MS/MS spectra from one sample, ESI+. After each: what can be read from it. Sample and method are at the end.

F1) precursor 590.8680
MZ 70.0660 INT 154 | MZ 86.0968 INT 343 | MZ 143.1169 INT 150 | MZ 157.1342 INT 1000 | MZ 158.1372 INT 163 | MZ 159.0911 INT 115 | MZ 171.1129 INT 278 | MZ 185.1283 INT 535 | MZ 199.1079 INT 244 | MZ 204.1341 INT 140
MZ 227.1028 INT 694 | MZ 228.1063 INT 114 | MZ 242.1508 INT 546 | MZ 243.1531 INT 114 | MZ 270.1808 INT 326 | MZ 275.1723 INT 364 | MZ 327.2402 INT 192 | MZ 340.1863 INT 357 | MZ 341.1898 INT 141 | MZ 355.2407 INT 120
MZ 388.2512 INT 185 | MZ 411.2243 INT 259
Small ions: 171.1129 C8H15N2O2+, 159.0911 C10H11N2+, 157.1342 C8H17N2O+, 86.0968 C5H12N+. No confident formula. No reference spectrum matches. tR 4.0 min.

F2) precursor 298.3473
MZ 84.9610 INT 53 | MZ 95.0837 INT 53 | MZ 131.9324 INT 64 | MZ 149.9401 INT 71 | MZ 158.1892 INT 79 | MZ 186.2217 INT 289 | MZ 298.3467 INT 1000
Composition C20H44N+; not identified further. This scan alone may not settle the call. tR 6.8 min.

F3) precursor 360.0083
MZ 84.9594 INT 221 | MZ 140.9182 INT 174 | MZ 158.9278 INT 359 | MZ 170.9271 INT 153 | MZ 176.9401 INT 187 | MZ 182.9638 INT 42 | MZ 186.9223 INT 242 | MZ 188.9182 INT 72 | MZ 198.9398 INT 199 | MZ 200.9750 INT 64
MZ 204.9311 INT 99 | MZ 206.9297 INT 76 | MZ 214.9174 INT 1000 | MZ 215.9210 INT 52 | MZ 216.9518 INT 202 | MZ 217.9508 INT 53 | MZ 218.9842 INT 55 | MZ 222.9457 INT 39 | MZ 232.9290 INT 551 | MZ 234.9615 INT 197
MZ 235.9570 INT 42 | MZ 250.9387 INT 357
Likely inorganic or metal-containing ion. tR 0.2 min.

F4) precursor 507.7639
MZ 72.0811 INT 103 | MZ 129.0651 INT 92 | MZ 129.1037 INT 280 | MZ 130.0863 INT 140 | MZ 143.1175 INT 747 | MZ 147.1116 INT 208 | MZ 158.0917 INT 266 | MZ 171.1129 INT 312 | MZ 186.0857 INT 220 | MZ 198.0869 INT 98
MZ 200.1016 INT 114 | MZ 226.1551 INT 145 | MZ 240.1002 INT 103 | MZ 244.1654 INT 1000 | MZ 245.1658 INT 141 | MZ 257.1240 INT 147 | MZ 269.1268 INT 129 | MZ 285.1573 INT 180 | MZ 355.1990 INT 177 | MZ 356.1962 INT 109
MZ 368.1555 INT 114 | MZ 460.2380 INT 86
Small ions: 171.1129 C8H15N2O2+, 130.0863 C6H12NO2+, 72.0811 C4H10N+. No confident formula. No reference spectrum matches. tR 2.4 min.

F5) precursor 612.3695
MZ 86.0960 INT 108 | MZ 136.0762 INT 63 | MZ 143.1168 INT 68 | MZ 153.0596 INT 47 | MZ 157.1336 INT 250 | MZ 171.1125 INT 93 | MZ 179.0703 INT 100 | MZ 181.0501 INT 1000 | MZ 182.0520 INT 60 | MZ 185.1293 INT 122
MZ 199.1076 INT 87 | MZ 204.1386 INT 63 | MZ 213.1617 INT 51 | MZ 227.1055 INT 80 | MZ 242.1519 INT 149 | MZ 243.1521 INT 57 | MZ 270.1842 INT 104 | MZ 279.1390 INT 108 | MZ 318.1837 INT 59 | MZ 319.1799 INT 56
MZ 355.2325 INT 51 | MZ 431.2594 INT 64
Small ions: 157.1336 C8H17N2O+, 136.0762 C8H10NO+, 86.0960 C5H12N+. No confident formula. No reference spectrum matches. tR 4.0 min.

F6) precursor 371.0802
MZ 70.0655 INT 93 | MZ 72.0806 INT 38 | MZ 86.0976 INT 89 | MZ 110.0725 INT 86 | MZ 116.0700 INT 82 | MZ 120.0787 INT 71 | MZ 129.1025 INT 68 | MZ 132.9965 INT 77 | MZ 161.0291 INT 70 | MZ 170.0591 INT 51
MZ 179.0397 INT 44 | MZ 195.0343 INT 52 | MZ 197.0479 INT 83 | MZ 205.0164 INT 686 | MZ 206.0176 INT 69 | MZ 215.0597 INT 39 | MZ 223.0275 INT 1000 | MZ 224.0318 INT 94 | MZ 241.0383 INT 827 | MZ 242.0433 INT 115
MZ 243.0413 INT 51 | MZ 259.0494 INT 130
Small ions: 129.1025 C6H13N2O+, 116.0700 C5H10NO2+, 70.0655 C4H8N+. No confident formula. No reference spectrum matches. tR 3.0 min.

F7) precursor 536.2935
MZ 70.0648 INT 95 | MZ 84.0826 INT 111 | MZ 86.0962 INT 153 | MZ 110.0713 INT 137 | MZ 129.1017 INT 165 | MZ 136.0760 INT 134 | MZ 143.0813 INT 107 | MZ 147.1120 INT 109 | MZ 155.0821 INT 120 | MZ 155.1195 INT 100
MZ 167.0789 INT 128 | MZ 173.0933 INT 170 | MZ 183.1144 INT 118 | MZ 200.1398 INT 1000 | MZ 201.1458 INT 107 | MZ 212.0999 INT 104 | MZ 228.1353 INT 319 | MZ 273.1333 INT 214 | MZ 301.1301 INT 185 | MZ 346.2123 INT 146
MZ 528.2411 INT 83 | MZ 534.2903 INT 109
Small ions: 155.0821 C7H11N2O2+, 143.0813 C6H11N2O2+, 136.0760 C8H10NO+, 110.0713 C5H8N3+, 86.0962 C5H12N+, 70.0648 C4H8N+. No confident formula. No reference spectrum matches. tR 2.8 min.

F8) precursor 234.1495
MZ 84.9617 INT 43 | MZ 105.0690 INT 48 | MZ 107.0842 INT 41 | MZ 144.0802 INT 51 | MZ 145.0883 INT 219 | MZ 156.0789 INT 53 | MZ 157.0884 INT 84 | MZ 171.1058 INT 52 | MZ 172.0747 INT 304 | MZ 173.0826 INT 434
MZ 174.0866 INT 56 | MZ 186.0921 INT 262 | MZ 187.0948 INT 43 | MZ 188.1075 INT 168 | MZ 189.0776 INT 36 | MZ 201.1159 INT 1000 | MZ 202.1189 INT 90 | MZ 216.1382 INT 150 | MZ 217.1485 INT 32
Mass differences fit H2O to 216.1382, C2H6O to 188.1075. Small ions: 144.0802 C10H10N+. No confident formula. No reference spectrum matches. tR 3.7 min.

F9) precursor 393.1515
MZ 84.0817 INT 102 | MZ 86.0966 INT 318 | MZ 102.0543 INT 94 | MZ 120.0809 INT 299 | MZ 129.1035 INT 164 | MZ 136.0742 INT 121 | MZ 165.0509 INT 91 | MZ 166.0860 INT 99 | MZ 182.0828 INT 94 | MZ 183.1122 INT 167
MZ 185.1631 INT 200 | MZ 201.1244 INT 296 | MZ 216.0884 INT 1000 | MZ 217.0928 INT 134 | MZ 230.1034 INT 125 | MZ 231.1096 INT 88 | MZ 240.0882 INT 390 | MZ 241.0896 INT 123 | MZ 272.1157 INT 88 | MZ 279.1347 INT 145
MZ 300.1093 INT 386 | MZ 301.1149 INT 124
Tentatively COC(=O)NC(C(=O)OC)C(O)Cc1c(C)nc2n(C)c3nc[nH]c3c(=O)n12 (C16H20N6O6, [M+H]+). tR 3.1 min.
Structure candidates for C16H20N6O6 [M+H]+, most likely first: COC(=O)NC(C(=O)OC)C(O)Cc1c(C)nc2n(C)c3nc[nH]c3c(=O)n12 (52%) | none of these (48%)
Peak formulas, by exact mass: 300.1093: C14H14N5O3+ (loss of C2H7NO3) | 240.0882: C12H10N5O+ | 231.1096: C8H15N4O4+ | 216.0884: C10H10N5O+ | 201.1244: C9H17N2O3+ | 183.1122: C9H15N2O2+ | 166.0860: C9H12NO2+ | 165.0509: C4H9N2O5+ | 136.0742: C6H8N4+• | 120.0809: C8H10N+ | 102.0543: C4H8NO2+ | 86.0966: C5H12N+ | 84.0817: C5H10N+

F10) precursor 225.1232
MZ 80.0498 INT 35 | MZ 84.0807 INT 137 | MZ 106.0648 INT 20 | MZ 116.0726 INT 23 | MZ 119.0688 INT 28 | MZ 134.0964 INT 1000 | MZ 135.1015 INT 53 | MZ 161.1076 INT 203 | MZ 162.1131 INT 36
Tentative composition C11H17N2O3+. tR 2.3 min.
Peak formulas, by exact mass: 161.1076: C10H13N2+ (loss of CH2O2 + H2O) | 134.0964: C9H12N+ (loss of C2H5NO3) | 84.0807: C5H10N+

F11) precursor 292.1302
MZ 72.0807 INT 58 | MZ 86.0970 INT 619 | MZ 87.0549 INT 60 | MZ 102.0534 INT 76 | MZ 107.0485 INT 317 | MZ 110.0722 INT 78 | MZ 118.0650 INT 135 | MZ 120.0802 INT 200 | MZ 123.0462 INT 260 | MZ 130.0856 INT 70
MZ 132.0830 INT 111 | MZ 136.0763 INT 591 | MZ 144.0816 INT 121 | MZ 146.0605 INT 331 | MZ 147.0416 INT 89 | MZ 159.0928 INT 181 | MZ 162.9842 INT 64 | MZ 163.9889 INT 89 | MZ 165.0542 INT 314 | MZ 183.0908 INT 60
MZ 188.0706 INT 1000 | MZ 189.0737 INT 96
Likely formula C14H17N3O4 ([M+H]+, ion C14H18N3O4+). tR 2.4 min.
Structure candidates for C14H17N3O4 [M+H]+, most likely first: NC(CO)C(=O)NC(Cc1c[nH]c2ccccc12)C(=O)O (49%) | NC(COC(=O)C(N)Cc1c[nH]c2ccccc12)C(=O)O (4%) | none of these (47%)
Peak formulas, by exact mass: 188.0706: C11H10NO2+ | 183.0908: C12H11N2+ | 165.0542: C9H9O3+ | 146.0605: C9H8NO+ | 144.0816: C10H10N+ | 136.0763: C8H10NO+ | 130.0856: C6H12NO2+ | 120.0802: C8H10N+ | 118.0650: C8H8N+ | 110.0722: C5H8N3+ | 107.0485: C7H7O+ | 87.0549: C3H7N2O+ | 86.0970: C5H12N+ | 72.0807: C4H10N+

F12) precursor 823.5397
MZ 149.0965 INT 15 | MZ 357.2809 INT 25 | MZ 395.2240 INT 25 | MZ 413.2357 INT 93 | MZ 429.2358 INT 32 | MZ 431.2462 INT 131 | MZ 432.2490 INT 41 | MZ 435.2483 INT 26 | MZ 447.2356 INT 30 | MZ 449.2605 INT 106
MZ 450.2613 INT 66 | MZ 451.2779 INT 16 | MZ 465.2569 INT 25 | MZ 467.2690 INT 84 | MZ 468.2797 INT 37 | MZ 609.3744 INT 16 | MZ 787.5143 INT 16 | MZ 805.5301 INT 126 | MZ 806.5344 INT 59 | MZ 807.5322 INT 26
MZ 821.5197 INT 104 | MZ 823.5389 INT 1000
Mass differences fit H2O to 805.5301. Small ions: 149.0965 C10H13O+. No confident formula. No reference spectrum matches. tR 5.8 min.

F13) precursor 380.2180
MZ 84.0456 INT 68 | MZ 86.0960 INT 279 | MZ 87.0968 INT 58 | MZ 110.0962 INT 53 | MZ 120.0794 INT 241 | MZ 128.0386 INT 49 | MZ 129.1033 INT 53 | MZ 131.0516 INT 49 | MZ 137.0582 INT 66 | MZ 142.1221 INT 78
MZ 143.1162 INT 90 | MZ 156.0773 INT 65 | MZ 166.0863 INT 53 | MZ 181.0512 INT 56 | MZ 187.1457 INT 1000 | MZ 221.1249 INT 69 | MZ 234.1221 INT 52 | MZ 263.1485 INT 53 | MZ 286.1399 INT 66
Composition C19H30N3O5+; not identified further. tR 3.5 min.

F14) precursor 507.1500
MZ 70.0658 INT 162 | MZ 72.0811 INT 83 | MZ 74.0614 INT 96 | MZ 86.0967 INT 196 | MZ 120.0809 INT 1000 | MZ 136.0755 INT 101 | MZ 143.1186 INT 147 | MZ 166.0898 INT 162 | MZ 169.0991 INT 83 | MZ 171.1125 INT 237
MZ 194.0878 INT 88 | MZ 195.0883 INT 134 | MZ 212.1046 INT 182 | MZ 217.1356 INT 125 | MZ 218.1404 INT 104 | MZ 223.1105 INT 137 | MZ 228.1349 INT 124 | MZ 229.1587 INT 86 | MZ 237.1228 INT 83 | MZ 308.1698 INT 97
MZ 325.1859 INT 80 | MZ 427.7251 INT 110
Tentative composition C24H20N8NaO4+. This scan alone may not settle the call. tR 3.7 min.
Structure candidates for C12H10N4O2 [2M+Na]+, most likely first: lumichrome, Cc1cc2nc3[nH]c(=O)[nH]c(=O)c3nc2cc1C (26%) | Disperse orange 3, Nc1ccc(N=Nc2ccc([N+](=O)[O-])cc2)cc1 (5%) | none of these (69%)
Peak formulas, by exact mass: 223.1105: C14H13N3+• | 195.0883: C8H11N4O2+ | 136.0755: C8H10NO+ | 120.0809: C8H10N+ | 72.0811: C4H10N+ | 70.0658: C4H8N+

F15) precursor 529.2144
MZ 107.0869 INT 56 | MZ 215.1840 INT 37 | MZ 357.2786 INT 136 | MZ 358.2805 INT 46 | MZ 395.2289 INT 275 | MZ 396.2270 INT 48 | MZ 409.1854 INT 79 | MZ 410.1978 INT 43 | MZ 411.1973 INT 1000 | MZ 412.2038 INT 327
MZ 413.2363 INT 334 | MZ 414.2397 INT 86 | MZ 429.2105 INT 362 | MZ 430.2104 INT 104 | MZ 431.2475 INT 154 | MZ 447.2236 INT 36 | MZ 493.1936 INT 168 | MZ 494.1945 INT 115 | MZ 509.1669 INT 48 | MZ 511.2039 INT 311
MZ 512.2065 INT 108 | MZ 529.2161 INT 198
Mass differences fit H2O to 511.2039, 2 H2O to 493.1936. No confident formula. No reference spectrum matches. tR 5.4 min.

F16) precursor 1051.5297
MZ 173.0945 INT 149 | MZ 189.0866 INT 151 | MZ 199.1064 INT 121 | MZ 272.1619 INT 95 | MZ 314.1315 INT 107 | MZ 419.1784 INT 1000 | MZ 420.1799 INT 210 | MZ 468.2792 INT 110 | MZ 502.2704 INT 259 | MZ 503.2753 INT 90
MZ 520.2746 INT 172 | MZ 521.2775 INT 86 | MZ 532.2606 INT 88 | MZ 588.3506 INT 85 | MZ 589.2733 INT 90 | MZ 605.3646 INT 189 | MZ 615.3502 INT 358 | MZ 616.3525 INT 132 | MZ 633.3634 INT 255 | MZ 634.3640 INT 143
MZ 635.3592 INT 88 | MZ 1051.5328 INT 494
No confident formula. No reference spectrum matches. tR 3.8 min.

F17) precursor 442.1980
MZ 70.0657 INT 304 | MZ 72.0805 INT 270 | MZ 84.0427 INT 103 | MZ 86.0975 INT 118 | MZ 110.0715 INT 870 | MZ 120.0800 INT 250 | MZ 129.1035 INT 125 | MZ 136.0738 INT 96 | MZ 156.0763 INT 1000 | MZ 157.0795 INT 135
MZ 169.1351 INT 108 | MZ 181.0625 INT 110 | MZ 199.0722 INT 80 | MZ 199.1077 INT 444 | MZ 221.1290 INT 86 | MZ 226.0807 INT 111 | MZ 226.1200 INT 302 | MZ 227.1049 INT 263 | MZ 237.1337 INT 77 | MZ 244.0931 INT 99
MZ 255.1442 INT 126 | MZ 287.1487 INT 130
Tentative composition C23H28N3O6+. tR 2.9 min.
Peak formulas, by exact mass: 287.1487: C14H23O6+ | 244.0931: C9H14N3O5+ | 237.1337: C10H21O6+ | 227.1049: C13H13N3O+• | 226.1200: C12H18O4+• | 221.1290: C12H17N2O2+ | 199.1077: C9H15N2O3+ | 199.0722: C8H11N2O4+ | 156.0763: C6H10N3O2+ | 120.0800: C8H10N+ | 110.0715: C5H8N3+ | 72.0805: C4H10N+ | 70.0657: C4H8N+

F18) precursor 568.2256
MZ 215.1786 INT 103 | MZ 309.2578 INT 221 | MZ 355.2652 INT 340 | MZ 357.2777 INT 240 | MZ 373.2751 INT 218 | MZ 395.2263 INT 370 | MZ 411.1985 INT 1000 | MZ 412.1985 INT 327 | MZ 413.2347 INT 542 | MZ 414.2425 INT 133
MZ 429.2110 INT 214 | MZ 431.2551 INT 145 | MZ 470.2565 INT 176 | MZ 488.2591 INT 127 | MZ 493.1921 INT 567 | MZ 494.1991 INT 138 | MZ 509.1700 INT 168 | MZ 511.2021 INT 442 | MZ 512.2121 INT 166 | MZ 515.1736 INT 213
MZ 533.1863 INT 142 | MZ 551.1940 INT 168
Mass differences fit C2H5NO2 to 493.1921, HPO3 to 488.2591. No confident formula. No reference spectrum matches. tR 5.0 min.

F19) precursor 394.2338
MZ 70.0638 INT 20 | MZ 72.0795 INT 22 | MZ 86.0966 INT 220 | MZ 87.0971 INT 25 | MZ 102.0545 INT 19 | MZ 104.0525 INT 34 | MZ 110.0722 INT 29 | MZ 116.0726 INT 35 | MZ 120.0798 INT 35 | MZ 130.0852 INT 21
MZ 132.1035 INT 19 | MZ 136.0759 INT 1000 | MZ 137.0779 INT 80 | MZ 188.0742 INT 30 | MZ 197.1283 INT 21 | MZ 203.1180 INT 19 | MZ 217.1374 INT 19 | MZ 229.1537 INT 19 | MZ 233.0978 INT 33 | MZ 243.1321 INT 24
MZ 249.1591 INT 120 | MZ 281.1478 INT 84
Likely formula C20H31N3O5 ([M+H]+, ion C20H32N3O5+). tR 3.2 min.
Structure candidates for C20H31N3O5 [M+H]+, most likely first: Leu-Tyr-Val, CC(C)CC(N)C(=O)NC(Cc1ccc(O)cc1)C(=O)NC(C(=O)O)C(C)C (6%) | Tyr-Ile-Val, CCC(C)C(NC(=O)C(N)Cc1ccc(O)cc1)C(=O)NC(C(=O)O)C(C)C (4%) | none of these (90%)
Peak formulas, by exact mass: 249.1591: C14H21N2O2+ | 136.0759: C8H10NO+ | 86.0966: C5H12N+

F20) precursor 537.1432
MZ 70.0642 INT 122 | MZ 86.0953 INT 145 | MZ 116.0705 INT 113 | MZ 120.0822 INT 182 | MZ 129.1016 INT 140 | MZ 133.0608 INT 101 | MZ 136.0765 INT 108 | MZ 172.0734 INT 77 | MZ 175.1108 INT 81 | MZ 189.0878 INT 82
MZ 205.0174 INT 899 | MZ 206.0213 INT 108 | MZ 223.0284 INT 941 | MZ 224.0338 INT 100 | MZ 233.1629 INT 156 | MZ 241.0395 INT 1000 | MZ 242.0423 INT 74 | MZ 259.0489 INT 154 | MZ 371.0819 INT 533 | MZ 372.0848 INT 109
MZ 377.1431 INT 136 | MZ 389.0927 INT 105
Small ions: 116.0705 C5H10NO2+. No confident formula. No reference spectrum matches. tR 3.0 min.

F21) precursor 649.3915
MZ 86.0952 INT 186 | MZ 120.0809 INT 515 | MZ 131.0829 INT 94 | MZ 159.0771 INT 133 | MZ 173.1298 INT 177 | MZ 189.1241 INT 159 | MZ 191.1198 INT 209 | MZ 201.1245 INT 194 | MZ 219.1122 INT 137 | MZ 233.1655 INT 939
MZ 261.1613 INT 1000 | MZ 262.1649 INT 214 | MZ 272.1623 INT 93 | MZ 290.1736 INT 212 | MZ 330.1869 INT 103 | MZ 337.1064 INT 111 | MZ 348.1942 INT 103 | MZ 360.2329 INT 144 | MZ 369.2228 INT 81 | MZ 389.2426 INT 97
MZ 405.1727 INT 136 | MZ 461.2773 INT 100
Likely formula C32H52N6O8 ([M+H]+, ion C32H53N6O8+). tR 4.0 min.
Peak formulas, by exact mass: 405.1727: C14H25N6O8+ | 389.2426: C22H33N2O4+ | 369.2228: C15H33N2O8+ | 337.1064: C20H17O5+ | 330.1869: C11H28N3O8+ | 233.1655: C14H21N2O+ | 219.1122: C12H15N2O2+ | 189.1241: C8H17N2O3+ | 159.0771: C6H11N2O3+ | 120.0809: C8H10N+

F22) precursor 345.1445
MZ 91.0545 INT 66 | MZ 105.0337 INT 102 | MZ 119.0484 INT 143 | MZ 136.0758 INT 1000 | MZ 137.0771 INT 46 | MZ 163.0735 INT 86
[M+H]+ of C18H20N2O5; a weak lead is Tyr-Tyr, NC(Cc1ccc(O)cc1)C(=O)NC(Cc1ccc(O)cc1)C(=O)O or something close to it. tR 2.0 min.
Structure candidates for C18H20N2O5 [M+H]+, most likely first: Tyr-Tyr, NC(Cc1ccc(O)cc1)C(=O)NC(Cc1ccc(O)cc1)C(=O)O (68%) | none of these (32%)
Peak formulas, by exact mass: 136.0758: C8H10NO+ | 119.0484: C8H7O+ | 105.0337: C7H5O+ | 91.0545: C7H7+

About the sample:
Source: Acinonyx jubatus
Acquired on: maXis
Health: healthy
Treatment: Special Beef diet
Material: feces
Data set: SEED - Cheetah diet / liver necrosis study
